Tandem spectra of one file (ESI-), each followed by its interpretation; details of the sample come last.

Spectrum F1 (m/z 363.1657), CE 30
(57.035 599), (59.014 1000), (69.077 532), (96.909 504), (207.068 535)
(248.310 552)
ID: Best ion formula, uncertain: C16H27O9-. This scan alone may not settle the call. Much of the strong signal is not assigned to this ion. The spectrum may be mixed. Retention 27.8 min.

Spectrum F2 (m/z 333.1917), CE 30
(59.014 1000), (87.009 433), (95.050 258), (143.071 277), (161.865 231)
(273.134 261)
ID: Best ion formula, uncertain: C16H29O7-. This scan alone may not settle the call. Estimated probability 0.89. The spectrum may be mixed. Retention 27.8 min.

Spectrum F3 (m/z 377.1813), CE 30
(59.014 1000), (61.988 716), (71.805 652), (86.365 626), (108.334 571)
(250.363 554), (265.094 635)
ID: Best ion formula, uncertain: C17H29O9-. This scan alone may not settle the call. Much of the strong signal is not assigned to this ion. The spectrum may be mixed. Retention 27.8 min.

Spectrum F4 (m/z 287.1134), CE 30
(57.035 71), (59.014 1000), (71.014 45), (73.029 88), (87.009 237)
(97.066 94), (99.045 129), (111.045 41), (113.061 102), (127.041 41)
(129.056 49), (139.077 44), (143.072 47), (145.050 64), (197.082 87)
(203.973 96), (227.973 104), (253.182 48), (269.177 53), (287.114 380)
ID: Best ion formula, uncertain: C13H19O7-. Estimated probability 0.88. The spectrum may be mixed. Retention 27.9 min.

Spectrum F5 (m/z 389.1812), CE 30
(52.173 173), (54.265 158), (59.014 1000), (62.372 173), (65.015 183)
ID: Best ion formula, uncertain: C18H29O9-. Estimated probability 0.68. Retention 27.9 min.

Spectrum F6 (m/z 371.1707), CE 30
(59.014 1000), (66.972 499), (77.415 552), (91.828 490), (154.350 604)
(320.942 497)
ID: Best ion formula, uncertain: C18H27O8-. Much of the strong signal is not assigned to this ion. The spectrum may be mixed. Retention 27.9 min.

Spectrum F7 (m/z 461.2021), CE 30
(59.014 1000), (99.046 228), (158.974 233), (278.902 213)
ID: Main product ions: 99.046 C5H7O2-, 59.014 C2H3O2-. Best ion formula, uncertain: C21H33O11-. Estimated probability 0.85. The spectrum may be mixed. Retention 27.9 min.

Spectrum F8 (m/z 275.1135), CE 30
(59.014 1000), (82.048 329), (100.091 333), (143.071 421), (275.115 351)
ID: Neutral losses: C5H8O4 to 143.071. Fragments: 143.071 C7H11O3-, 59.014 C2H3O2-. Best ion formula, uncertain: C12H19O7-. Estimated probability 0.87. The spectrum may be mixed. Retention 27.9 min.

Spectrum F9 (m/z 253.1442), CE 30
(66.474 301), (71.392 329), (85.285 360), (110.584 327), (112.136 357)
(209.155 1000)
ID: Neutral losses: CO2 to 209.155. Composition C14H21O4-; not identified further. This scan alone may not settle the call. The spectrum may be mixed. Retention 27.9 min.

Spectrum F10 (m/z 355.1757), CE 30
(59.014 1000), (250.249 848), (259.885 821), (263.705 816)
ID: Best ion formula, uncertain: C18H27O7-. This scan alone may not settle the call. Much of the strong signal is not assigned to this ion. The spectrum may be mixed. Retention 27.9 min.

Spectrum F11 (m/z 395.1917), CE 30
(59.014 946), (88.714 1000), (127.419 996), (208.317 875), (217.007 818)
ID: Best ion formula, uncertain: C17H31O10-. Another ion of the same compound would help confirm this. Much of the strong signal is not assigned to this ion. The spectrum may be mixed. Retention 27.9 min.

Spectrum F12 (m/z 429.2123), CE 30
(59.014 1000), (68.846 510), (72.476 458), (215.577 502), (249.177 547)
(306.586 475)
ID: Best ion formula, uncertain: C21H33O9-. This scan alone may not settle the call. Much of the strong signal is not assigned to this ion. The spectrum may be mixed. Retention 27.9 min.

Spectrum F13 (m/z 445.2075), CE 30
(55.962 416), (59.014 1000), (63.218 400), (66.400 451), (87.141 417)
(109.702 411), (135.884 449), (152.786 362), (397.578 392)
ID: Best ion formula, uncertain: C21H33O10-. This scan alone may not settle the call. Much of the strong signal is not assigned to this ion. The spectrum may be mixed. Retention 27.9 min.

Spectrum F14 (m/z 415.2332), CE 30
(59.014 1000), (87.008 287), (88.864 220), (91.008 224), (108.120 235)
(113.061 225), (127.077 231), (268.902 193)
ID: Best ion formula, uncertain: C21H35O8-. Estimated probability 0.73. The spectrum may be mixed. Retention 27.9 min.

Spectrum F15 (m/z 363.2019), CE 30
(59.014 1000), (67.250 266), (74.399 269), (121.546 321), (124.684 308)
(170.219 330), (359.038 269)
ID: Best ion formula, uncertain: C17H31O8-. Much of the strong signal is not assigned to this ion. Retention 27.9 min.

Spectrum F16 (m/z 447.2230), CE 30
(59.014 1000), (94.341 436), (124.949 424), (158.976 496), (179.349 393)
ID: Best ion formula, uncertain: C21H35O10-. Much of the strong signal is not assigned to this ion. Retention 27.9 min.

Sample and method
Organism or sample type: Caenorhabditis elegans
Instrument: Thermo Orbitrap ID-X Tribrid
Time: day 1 adult
Method: negative mode lipidomics, C18
Medium: NGM plates with OP50, 51 mM NaCl
Genotype: wild type
Material: whole worms (day 1 adults)
Sample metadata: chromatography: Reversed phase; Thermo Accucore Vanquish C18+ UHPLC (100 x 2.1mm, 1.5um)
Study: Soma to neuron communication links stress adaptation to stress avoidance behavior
